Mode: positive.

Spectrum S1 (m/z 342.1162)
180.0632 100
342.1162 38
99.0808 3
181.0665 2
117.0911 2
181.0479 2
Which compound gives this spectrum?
Ion formula probably C13H21NNaO8+. CE 27.5.
Annotated peaks: 342.1162 = C13H21NNaO8+ precursor | 180.0632 = C7H11NNaO3+

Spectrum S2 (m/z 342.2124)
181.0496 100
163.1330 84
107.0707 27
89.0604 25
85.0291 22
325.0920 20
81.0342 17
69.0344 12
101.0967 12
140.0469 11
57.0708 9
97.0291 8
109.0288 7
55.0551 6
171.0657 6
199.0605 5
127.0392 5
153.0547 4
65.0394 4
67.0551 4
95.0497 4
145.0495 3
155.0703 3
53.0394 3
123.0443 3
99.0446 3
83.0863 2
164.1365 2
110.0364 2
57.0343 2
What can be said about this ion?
Small ions: 163.1330 C8H19O3+, 109.0288 C6H5O2+, 107.0707 C4H11O3+, 101.0967 C6H13O+. CE 27.5.

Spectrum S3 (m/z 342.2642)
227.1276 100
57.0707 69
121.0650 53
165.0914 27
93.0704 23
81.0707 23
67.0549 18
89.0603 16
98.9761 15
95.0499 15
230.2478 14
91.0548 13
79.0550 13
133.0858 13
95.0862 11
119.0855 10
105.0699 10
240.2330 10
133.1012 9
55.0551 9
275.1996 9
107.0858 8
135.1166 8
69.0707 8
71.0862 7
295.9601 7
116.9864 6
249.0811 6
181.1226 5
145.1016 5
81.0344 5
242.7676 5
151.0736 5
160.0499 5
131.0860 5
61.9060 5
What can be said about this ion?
Ion C19H36NO4+, likely [M+NH4]+ of C19H32O4; structure open. CE 27.5.
Annotated peaks: 240.2330 = C15H30NO+ | 230.2478 = C14H32NO+ | 227.1276 = C12H19O4+ | 181.1226 = C11H17O2+ | 165.0914 = C10H13O2+ | 145.1016 = C11H13+ | 135.1166 = C10H15+ | 133.1012 = C10H13+ | 131.0860 = C10H11+ | 121.0650 = C8H9O+ | 119.0855 = C9H11+ | 107.0858 = C8H11+ | 105.0699 = C8H9+ | 95.0862 = C7H11+ | 95.0499 = C6H7O+ | 93.0704 = C7H9+ | 91.0548 = C7H7+ | 81.0707 = C6H9+ | 81.0344 = C5H5O+ | 79.0550 = C6H7+ | 71.0862 = C5H11+ | 69.0707 = C5H9+ | 67.0549 = C5H7+ | 57.0707 = C4H9+ | 55.0551 = C4H7+

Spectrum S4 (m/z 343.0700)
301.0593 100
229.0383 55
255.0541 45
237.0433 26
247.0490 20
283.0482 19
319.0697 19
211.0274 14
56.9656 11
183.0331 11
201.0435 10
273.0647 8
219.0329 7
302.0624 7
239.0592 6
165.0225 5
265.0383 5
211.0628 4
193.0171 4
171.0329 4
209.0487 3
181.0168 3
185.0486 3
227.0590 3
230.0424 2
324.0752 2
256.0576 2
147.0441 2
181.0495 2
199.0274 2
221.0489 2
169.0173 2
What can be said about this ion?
Neutral losses: C2H2O to 301.0593, C2H4O2 to 283.0482, C5H8O4 to 211.0274. Candidate ion formulas, none certain: C11H19O10S+ (score 0.12, explains 80%). CE 27.5.

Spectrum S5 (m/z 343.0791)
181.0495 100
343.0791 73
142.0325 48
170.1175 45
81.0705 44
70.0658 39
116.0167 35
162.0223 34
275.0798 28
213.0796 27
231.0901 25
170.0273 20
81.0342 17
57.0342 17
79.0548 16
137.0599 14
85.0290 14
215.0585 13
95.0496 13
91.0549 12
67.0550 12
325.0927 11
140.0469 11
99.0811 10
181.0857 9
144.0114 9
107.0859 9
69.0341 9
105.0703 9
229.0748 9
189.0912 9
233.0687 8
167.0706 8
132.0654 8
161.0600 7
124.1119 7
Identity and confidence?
Small ions: 167.0706 C9H11O3+, 137.0599 C8H9O2+, 132.0654 C5H10NO3+, 124.1119 C8H14N+, 107.0859 C8H11+, 105.0703 C8H9+, 95.0496 C6H7O+, 85.0290 C4H5O2+, 79.0548 C6H7+. CE 27.5.

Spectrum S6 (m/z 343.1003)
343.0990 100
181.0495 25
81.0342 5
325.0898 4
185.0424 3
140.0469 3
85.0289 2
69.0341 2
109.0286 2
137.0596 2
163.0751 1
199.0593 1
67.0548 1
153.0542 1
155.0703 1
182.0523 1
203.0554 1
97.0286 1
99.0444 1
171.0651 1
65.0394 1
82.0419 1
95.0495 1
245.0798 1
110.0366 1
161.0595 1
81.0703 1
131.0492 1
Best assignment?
Neutral losses: H2O to 325.0898. Small ions: 155.0703 C8H11O3+, 153.0542 C8H9O3+, 109.0286 C6H5O2+, 85.0289 C4H5O2+, 67.0548 C5H7+. CE 27.5.

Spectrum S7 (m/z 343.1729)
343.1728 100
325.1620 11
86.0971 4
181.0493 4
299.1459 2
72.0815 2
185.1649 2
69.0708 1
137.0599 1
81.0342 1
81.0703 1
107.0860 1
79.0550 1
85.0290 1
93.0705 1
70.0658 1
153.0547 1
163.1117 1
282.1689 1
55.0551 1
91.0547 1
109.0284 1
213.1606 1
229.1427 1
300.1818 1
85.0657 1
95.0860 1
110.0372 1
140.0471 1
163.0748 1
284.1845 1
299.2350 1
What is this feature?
Neutral losses: H2O to 325.1620. Small ions: 163.1117 C11H15O+, 137.0599 C8H9O2+, 109.0284 C6H5O2+, 107.0860 C8H11+, 91.0547 C7H7+, 81.0703 C6H9+. CE 27.5.

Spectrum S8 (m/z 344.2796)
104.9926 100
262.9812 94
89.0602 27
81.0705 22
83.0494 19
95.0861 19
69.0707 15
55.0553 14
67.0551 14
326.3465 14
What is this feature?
Composition C19H38NO4+; not identified further. Some main peaks are unassigned, so the spectrum may be mixed. CE 27.5.

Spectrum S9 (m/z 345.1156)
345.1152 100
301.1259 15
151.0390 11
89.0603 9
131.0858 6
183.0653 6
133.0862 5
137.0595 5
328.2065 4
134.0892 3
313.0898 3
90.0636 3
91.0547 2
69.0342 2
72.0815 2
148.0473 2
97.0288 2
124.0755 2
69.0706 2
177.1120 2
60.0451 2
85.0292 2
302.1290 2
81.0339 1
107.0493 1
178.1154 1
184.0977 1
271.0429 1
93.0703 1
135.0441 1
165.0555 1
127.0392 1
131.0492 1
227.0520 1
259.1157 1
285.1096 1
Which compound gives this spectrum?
Neutral losses: CH4O to 313.0898, CO2 to 301.1259. Small ions: 133.0862 C6H13O3+, 131.0858 C10H11+, 127.0392 C6H7O3+, 124.0755 C7H10NO+, 107.0493 C7H7O+, 97.0288 C5H5O2+, 93.0703 C7H9+, 91.0547 C7H7+, 89.0603 C4H9O2+, 81.0339 C5H5O+. CE 27.5.

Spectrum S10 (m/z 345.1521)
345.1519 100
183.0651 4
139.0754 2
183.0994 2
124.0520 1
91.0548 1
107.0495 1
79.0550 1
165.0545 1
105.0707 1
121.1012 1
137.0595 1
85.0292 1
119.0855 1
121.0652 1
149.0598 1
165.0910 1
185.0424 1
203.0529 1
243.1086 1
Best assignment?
Neutral losses: C6H10O5 to 183.0994. Candidate ion formulas, none certain: C14H26NaO8+ (score 0.64, explains 82%). If right, neutral C14H26O8, [M+Na]+. Assuming C14H26NaO8+: fragments: 243.1086 C8H19O8+, 203.0529 C6H12NaO6+, 185.0424 C6H10NaO5+, 183.0994 C8H16NaO3+, 183.0651 C9H11O4+, 165.0910 C10H13O2+, 165.0545 C9H9O3+, 149.0598 C9H9O2+, 139.0754 C8H11O2+, 137.0595 C8H9O2+, 121.1012 C9H13+, 121.0652 C8H9O+, 119.0855 C9H11+, 107.0495 C7H7O+, 105.0707 C8H9+, 91.0548 C7H7+, 85.0292 C4H5O2+, 79.0550 C6H7+. CE 27.5.

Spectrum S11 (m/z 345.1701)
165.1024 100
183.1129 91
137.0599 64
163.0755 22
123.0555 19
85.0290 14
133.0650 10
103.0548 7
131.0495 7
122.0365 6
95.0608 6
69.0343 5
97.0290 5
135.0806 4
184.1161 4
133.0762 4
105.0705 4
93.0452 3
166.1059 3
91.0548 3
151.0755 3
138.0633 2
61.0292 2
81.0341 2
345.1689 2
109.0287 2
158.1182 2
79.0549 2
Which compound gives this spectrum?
Composition C20H25O5+; not identified further. Some main peaks are unassigned, so the spectrum may be mixed. CE 27.5.

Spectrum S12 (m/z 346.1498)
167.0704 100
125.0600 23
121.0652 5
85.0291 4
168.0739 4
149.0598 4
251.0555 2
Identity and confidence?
Ion C15H24NO8+, likely [M+NH4]+ of C15H20O8; structure open. CE 27.5.
Annotated peaks: 167.0704 = C9H11O3+ | 125.0600 = C7H9O2+ | 121.0652 = C8H9O+ | 85.0291 = C4H5O2+

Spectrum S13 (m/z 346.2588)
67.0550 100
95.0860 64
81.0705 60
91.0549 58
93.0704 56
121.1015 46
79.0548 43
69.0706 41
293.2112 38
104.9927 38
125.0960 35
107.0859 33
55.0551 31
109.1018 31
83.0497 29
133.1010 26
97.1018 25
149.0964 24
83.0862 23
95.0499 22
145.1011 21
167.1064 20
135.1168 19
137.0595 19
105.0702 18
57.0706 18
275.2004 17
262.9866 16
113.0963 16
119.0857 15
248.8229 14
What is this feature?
Ion C18H36NO5+, likely [M+NH4]+ of C18H32O5; structure open. CE 27.5.
Annotated peaks: 293.2112 = C18H29O3+ | 275.2004 = C18H27O2+ | 167.1064 = C10H15O2+ | 149.0964 = C10H13O+ | 145.1011 = C11H13+ | 137.0595 = C8H9O2+ | 135.1168 = C10H15+ | 133.1010 = C10H13+ | 125.0960 = C8H13O+ | 121.1015 = C9H13+ | 119.0857 = C9H11+ | 113.0963 = C7H13O+ | 109.1018 = C8H13+ | 107.0859 = C8H11+ | 105.0702 = C8H9+ | 97.1018 = C7H13+ | 95.0860 = C7H11+ | 95.0499 = C6H7O+ | 93.0704 = C7H9+ | 91.0549 = C7H7+ | 83.0862 = C6H11+ | 83.0497 = C5H7O+ | 81.0705 = C6H9+ | 79.0548 = C6H7+ | 69.0706 = C5H9+ | 67.0550 = C5H7+ | 57.0706 = C4H9+ | 55.0551 = C4H7+

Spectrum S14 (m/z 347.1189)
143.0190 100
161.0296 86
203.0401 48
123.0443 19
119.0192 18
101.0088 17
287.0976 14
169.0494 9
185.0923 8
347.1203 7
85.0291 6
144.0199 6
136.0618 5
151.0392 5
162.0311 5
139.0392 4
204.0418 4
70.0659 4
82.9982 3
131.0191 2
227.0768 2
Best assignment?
Neutral losses: C2H4O2 to 287.0976. Small ions: 136.0618 C5H6N5+, 123.0443 C7H7O2+. CE 27.5.

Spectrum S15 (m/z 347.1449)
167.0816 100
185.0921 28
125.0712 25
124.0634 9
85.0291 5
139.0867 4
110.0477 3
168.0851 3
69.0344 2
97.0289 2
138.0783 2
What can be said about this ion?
Ion C14H23N2O8+, likely [M+H]+ of C14H22N2O8; structure open. CE 27.5.
Annotated peaks: 185.0921 = C8H13N2O3+ | 167.0816 = C8H11N2O2+ | 139.0867 = C7H11N2O+ | 125.0712 = C6H9N2O+ | 85.0291 = C4H5O2+

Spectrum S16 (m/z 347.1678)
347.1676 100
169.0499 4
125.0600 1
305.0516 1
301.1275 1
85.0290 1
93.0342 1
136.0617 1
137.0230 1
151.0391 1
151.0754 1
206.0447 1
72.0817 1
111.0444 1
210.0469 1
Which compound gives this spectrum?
Small ions: 137.0230 C7H5O3+, 136.0617 C5H6N5+, 125.0600 C7H9O2+, 111.0444 C6H7O2+, 85.0290 C4H5O2+. CE 27.5.

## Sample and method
Species named by the depositors: Ardisia japonica
Acquired on: Q Exactive
Data set: Reference metabolome of Ardisia japonica, several tissues, redundant spectra removed
